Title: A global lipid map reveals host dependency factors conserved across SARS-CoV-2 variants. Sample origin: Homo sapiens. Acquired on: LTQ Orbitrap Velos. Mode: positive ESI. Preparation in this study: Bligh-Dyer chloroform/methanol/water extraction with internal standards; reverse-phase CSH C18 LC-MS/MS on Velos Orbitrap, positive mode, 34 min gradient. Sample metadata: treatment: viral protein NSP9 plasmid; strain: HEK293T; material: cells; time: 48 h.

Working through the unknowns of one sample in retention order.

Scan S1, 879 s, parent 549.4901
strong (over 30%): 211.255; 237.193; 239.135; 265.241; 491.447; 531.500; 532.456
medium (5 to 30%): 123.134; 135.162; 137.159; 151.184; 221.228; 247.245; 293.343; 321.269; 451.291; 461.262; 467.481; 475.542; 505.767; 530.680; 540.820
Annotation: Composition C35H65O4+; not identified further. This scan alone may not settle the call. Much of the strong signal is not assigned to this ion.

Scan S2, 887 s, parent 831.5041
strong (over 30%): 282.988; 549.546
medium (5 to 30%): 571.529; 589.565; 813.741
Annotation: Tentative composition C41H77NaO13P+. This scan alone may not settle the call.

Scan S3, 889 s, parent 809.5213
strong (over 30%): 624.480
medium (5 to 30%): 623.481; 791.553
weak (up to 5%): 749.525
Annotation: Likely the lipid PI 32:1 (C41H77O13P, [M+H]+). Another ion of the same compound would help confirm this.
Peak formulas, by exact mass: 624.480 = C40H64O5+•

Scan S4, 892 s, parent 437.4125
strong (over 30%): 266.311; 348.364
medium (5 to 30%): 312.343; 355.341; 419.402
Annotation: Tentative composition C27H53N2O2+.
Peak formulas, by exact mass: 348.364 = C24H46N+ loss of C3H7NO2; 419.402 = C27H51N2O+ loss of H2O

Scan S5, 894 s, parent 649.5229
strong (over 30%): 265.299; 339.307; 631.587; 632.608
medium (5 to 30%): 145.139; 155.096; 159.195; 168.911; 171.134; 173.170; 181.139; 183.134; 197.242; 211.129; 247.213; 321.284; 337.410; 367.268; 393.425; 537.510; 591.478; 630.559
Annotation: Tentative composition C43H69O4+. Much of the strong signal is not assigned to this ion.

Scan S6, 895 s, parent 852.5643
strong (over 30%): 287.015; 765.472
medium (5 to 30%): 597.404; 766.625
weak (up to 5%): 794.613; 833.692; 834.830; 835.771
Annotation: Tentative composition C43H83NO13P+. Another ion of the same compound would help confirm this.

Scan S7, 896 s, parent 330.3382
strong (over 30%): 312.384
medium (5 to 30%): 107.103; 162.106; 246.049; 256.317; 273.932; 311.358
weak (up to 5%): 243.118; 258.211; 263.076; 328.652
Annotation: Tentative composition C20H44NO2+. Much of the strong signal is not assigned to this ion.

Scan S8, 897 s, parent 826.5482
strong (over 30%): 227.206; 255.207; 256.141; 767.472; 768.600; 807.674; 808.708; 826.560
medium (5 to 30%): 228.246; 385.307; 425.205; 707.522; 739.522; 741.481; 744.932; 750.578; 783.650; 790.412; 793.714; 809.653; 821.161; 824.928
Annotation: Tentative composition C41H81NO13P+. Another ion of the same compound would help confirm this.
